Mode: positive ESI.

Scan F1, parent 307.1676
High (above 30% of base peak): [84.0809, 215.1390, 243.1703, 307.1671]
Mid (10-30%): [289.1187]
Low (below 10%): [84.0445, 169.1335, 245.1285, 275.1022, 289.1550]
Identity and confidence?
By mass alone: 169.1335 C9H17N2O+, 84.0809 C5H10N+, 84.0445 C4H6NO+. tR 2.8 min.

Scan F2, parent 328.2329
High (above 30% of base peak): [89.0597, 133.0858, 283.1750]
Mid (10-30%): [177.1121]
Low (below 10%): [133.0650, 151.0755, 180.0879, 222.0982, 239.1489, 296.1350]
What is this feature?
Mass differences fit C2H7N to 283.1750. Fragments: 283.1750 C12H27O7+, 89.0597 C4H9O2+. [M+NH4]+ of C14H30O7; best candidate, uncertain: CCOCCOCCOCCOCCOCCOCCO. Class: Organooxygen compounds. Confidence 0.60. tR 2.9 min.
Possible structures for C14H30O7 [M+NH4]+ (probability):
- CCOCCOCCOCCOCCOCCOCCO: 0.60
- none of these: 0.40

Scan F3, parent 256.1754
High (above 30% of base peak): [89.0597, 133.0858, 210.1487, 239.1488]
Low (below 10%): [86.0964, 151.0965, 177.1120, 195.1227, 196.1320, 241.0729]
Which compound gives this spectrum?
Mass differences fit NH3 to 239.1488. Fragment formulas: 239.1488 C10H23O6+, 177.1120 C8H17O4+, 133.0858 C6H13O3+, 89.0597 C4H9O2+. The ion is C10H26NO6+. Class: Organooxygen compounds. Confidence 1.00. tR 2.5 min.

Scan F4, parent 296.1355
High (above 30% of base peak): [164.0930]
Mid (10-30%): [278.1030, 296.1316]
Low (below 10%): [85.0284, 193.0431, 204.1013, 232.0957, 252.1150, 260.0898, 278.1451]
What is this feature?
Mass differences fit C5H8O4 to 164.0930. [M+H]+ of C12H17N5O4; a weak lead is n6-ethyladenosine, CCNc1ncnc2c1ncn2C1OC(CO)C(O)C1O or something close to it. Confidence 0.62. tR 2.6 min.
Possible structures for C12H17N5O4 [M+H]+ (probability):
- N6,N6-Dimethyladenosine, CN(C)c1ncnc2c1ncn2C1OC(CO)C(O)C1O: 0.11
- n6-ethyladenosine, CCNc1ncnc2c1ncn2C1OC(CO)C(O)C1O: 0.07
- none of these: 0.82

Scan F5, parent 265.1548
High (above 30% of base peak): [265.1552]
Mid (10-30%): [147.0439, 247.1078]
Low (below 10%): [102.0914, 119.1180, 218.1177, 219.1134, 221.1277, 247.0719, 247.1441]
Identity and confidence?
Mass differences fit H2O to 247.1441, C2H6O to 219.1134. Fragment formulas: 247.1441 C14H19N2O2+, 221.1277 C12H17N2O2+, 219.1134 C12H15N2O2+, 218.1177 C13H16NO2+, 147.0439 C9H7O2+, 119.1180 C5H15N2O+. Likely formula C14H20N2O3 ([M+H]+, ion C14H21N2O3+). Confidence 0.75. tR 2.5 min.

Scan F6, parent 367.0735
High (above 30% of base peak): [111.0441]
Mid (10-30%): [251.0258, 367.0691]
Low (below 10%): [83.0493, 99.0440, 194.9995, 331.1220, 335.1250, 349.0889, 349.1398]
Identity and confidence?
Tentative formulas, best first: C20H16O5P+ 0.52. Under C20H16O5P+: assigned ions: 111.0441 C6H7O2+, 83.0493 C5H7O+. tR 3.0 min.

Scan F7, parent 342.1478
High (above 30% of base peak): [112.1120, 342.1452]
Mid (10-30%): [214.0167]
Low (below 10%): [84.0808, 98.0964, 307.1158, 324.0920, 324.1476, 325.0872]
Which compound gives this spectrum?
By mass alone: 112.1120 C7H14N+, 98.0964 C6H12N+, 84.0808 C5H10N+. Tentative formulas, best first: C15H24N3O4S+ 0.19. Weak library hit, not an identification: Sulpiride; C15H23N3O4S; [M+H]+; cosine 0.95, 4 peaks. tR 2.6 min.

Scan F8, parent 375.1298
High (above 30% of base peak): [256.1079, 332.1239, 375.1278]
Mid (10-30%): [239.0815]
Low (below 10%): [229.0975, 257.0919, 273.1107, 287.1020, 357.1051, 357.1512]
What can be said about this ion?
Mass differences fit HNCO to 332.1239. Peaks explained: 332.1239 C16H18N3O5+, 256.1079 C14H14N3O2+, 239.0815 C14H11N2O2+. Tentative composition C17H19N4O6+. Confidence 0.79. tR 2.6 min.

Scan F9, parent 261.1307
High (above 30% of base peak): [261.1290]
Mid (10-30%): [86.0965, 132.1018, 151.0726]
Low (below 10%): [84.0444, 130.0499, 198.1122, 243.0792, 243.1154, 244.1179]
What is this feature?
By mass alone: 132.1018 C6H14NO2+, 86.0965 C5H12N+, 84.0444 C4H6NO+. tR 2.5 min.

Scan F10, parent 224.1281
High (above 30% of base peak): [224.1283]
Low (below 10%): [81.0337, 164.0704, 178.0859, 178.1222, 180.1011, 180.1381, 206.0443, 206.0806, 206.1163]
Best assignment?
Mass differences fit H2O to 206.1163, CO2 to 180.1381, CH2O2 to 178.1222, C2H6O to 178.0859. Fragments: 180.1381 C11H18NO+, 178.1222 C11H16NO+, 178.0859 C10H12NO2+, 164.0704 C9H10NO2+. The ion is C12H18NO3+. Confidence 0.99. tR 2.6 min.

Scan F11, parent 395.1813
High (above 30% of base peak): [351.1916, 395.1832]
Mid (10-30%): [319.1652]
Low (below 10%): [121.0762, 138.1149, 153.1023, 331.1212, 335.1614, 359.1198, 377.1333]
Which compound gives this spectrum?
Mass differences fit CO2 to 351.1916. By mass alone: 153.1023 C8H13N2O+, 121.0762 C7H9N2+. Tentative formulas, best first: C19H27N2O7+ 0.38. tR 2.7 min.

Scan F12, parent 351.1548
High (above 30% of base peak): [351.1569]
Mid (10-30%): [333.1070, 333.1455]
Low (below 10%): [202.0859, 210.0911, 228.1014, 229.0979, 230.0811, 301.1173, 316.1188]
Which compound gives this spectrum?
Fragment formulas: 316.1188 C17H18NO5+, 230.0811 C13H12NO3+, 229.0979 C13H13N2O2+, 228.1014 C14H14NO2+, 210.0911 C14H12NO+, 202.0859 C12H12NO2+. Likely formula C17H22N2O6 ([M+H]+, ion C17H23N2O6+). Confidence 0.77. tR 2.6 min.

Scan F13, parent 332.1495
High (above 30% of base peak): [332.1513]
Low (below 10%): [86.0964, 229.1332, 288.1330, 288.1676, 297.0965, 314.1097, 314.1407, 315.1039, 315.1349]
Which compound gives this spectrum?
By mass alone: 86.0964 C5H12N+. tR 2.8 min.

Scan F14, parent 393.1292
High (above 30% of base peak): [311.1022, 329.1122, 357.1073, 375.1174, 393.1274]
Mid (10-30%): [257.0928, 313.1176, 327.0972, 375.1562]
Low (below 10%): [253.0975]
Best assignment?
Mass differences fit H2O to 375.1174, 2 H2O to 357.1073, CH2O2 + H2O to 329.1122. Tentative formulas, best first: C18H21N2O8+ 0.89. Top candidate: [M+H]+ of C18H20N2O8. Under C18H21N2O8+: fragments: 375.1174 C18H19N2O7+, 357.1073 C18H17N2O6+, 329.1122 C17H17N2O5+, 327.0972 C17H15N2O5+, 313.1176 C17H17N2O4+, 311.1022 C17H15N2O4+. tR 2.7 min.

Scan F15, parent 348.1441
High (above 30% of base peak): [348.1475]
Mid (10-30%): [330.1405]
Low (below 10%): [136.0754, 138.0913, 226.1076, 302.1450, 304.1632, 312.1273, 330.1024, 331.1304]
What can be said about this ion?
By mass alone: 138.0913 C8H12NO+, 136.0754 C8H10NO+. tR 2.9 min.

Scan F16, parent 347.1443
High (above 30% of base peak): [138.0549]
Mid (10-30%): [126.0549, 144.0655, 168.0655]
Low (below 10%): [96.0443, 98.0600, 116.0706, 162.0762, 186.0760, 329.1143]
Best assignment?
Mass differences fit C8H13NO5 to 144.0655. Peaks explained: 168.0655 C8H10NO3+, 144.0655 C6H10NO3+, 138.0549 C7H8NO2+, 126.0549 C6H8NO2+. [M+H-H2O]+ of C14H24N2O9; best candidate, uncertain: (NAM)-A, CC(=O)NC1C(O)OC(CO)C(O)C1OC(C)C(=O)NC(C)C(=O)O. Class: Organooxygen compounds. Confidence 0.51. tR 2.6 min.
Possible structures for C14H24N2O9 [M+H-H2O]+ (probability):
- (NAM)-A, CC(=O)NC1C(O)OC(CO)C(O)C1OC(C)C(=O)NC(C)C(=O)O: 0.51
- none of these: 0.49

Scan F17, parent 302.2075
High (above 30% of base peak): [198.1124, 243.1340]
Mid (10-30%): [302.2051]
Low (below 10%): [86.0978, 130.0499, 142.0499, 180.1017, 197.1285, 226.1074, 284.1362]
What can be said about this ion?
Mass differences fit C3H9N to 243.1340. Main product ions: 243.1340 C11H19N2O4+, 198.1124 C10H16NO3+, 197.1285 C10H17N2O2+, 142.0499 C6H8NO3+, 130.0499 C5H8NO3+. Tentative composition C14H28N3O4+. Confidence 0.88. tR 2.7 min.

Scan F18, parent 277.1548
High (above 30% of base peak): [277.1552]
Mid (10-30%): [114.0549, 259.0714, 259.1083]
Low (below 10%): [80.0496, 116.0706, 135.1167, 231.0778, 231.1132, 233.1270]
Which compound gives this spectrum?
Mass differences fit C2H6O to 231.1132. Tentative composition C15H21N2O3+. The call may need more than this one scan. Confidence 0.70. tR 2.6 min.

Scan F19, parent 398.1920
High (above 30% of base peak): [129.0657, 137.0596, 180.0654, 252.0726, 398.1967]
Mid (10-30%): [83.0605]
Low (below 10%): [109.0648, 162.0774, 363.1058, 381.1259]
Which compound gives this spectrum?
By mass alone: 137.0596 C8H9O2+, 129.0657 C5H9N2O2+, 109.0648 C7H9O+, 83.0605 C4H7N2+. Tentative formulas, best first: C18H28N3O7+ 0.24. tR 2.7 min.

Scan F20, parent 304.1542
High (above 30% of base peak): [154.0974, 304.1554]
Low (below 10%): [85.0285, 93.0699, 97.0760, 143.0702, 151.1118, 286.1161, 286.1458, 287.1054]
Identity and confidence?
By mass alone: 154.0974 C7H12N3O+, 151.1118 C10H15O+, 143.0702 C7H11O3+, 97.0760 C5H9N2+, 85.0285 C4H5O2+. tR 2.8 min.

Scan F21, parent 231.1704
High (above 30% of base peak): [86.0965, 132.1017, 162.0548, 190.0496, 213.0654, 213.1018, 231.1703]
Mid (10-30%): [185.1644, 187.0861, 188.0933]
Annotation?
Mass differences fit CH2O2 to 185.1644. The ion is C11H23N2O3+. A better scan would help confirm this. tR 2.9 min.

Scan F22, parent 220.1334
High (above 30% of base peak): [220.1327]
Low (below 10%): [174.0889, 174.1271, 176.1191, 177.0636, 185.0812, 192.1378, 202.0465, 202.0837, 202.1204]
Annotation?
Mass differences fit CO to 192.1378, CH2O2 to 174.1271. Assigned ions: 192.1378 C12H18NO+, 174.1271 C12H16N+. The ion is C13H18NO2+. tR 2.8 min.

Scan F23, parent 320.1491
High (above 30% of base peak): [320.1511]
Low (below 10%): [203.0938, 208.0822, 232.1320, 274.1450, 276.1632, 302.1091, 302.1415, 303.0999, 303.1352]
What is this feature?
No confident match or formula. tR 2.7 min.

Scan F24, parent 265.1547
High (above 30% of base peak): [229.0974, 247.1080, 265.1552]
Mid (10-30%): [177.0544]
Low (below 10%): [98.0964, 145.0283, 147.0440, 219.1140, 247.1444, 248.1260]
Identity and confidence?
Mass differences fit H2O to 247.1444. The ion is C14H21N2O3+. A better scan would help confirm this. tR 2.9 min.

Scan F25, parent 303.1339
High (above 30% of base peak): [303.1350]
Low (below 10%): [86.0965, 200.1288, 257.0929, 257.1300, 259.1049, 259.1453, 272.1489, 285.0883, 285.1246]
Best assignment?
Mass differences fit C2H6O to 257.0929. The ion is C16H19N2O4+. A better scan would help confirm this. tR 2.4 min.

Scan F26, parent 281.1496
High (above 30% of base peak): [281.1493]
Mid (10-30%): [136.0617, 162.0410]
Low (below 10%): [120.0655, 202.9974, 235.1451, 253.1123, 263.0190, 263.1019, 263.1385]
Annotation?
Mass differences fit H2O to 263.1385, CH2O2 to 235.1451. Tentative composition C14H21N2O4+. A better scan would help confirm this. tR 2.4 min.

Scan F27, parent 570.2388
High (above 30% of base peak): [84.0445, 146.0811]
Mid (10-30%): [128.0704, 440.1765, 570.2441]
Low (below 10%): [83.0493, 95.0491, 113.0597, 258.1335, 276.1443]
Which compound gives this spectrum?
Peaks explained: 440.1765 C17H30NO12+, 146.0811 C6H12NO3+, 84.0445 C4H6NO+. Tentative composition C23H40NO15+. Confidence 0.82. tR 2.4 min.

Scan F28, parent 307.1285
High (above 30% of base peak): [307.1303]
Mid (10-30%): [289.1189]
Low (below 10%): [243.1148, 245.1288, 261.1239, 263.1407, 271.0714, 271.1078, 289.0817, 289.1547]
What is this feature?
Mass differences fit H2O to 289.1189, 2 H2O to 271.1078, CH2O2 to 261.1239. The ion is C15H19N2O5+. A better scan would help confirm this. Confidence 0.91. tR 2.6 min.

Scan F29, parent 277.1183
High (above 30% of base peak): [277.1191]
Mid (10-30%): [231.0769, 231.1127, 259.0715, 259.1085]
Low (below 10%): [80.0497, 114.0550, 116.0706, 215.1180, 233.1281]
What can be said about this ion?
Mass differences fit H2O to 259.1085, CO2 to 233.1281, CH2O2 to 231.1127, C2H6O to 231.0769. The ion is C14H17N2O4+. A better scan would help confirm this. Confidence 0.96. tR 2.5 min.

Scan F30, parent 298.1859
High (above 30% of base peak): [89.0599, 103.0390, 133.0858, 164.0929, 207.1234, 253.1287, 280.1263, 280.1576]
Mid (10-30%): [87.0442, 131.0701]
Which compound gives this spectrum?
Mass differences fit C2H7N to 253.1287, C3H9NO2 to 207.1234. The ion is C12H28NO7+. A better scan would help confirm this. Confidence 0.93. tR 2.5 min.

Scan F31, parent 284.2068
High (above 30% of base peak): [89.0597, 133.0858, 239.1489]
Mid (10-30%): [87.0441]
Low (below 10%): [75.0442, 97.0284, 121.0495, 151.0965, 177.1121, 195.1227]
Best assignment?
Mass differences fit C2H7N to 239.1489. Fragment formulas: 239.1489 C10H23O6+, 133.0858 C6H13O3+, 89.0597 C4H9O2+. [M+NH4]+ of C12H26O6; best candidate, uncertain: 3,6,9,12,15-Pentaoxaheptadecan-1-ol, CCOCCOCCOCCOCCOCCO. Class: Organooxygen compounds. Confidence 0.54. tR 2.4 min.
Possible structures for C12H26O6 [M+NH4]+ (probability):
- 3,6,9,12,15-Pentaoxaheptadecan-1-ol, CCOCCOCCOCCOCCOCCO: 0.54
- none of these: 0.46

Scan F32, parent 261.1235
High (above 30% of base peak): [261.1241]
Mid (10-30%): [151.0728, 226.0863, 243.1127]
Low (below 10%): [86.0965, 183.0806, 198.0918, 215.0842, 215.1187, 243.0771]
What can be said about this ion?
Mass differences fit H2O to 243.1127, H2O + NH3 to 226.0863, CH2O2 to 215.1187. The ion is C14H17N2O3+. Class: Carboxylic acids and derivatives. A better scan would help confirm this. Confidence 0.93. tR 2.6 min.

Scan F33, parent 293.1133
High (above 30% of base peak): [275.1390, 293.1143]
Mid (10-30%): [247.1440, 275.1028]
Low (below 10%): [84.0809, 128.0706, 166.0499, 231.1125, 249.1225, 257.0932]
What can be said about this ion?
Mass differences fit H2O to 275.1028, CO2 to 249.1225. The ion is C14H17N2O5+. A better scan would help confirm this. Confidence 0.94. tR 2.4 min.

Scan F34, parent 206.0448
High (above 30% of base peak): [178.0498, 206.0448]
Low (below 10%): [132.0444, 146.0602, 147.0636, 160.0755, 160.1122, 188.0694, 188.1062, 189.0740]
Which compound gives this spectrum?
Mass differences fit CO to 178.0498. [M+H]+ of C10H7NO4, probably xanthurenic acid, O=C(O)c1cc(O)c2cccc(O)c2n1. Class: Quinolines and derivatives. Confidence 0.73. tR 2.8 min.
Possible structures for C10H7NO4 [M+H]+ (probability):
- xanthurenic acid, O=C(O)c1cc(O)c2cccc(O)c2n1: 0.73
- none of these: 0.27

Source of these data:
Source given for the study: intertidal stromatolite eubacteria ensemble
MS platform: Q Exactive
Sample: setting: stromatolite barrage pool; method: C18 reverse phase, positive ESI, Q Exactive; material: pool water (dissolved organic matter); site: S2
Data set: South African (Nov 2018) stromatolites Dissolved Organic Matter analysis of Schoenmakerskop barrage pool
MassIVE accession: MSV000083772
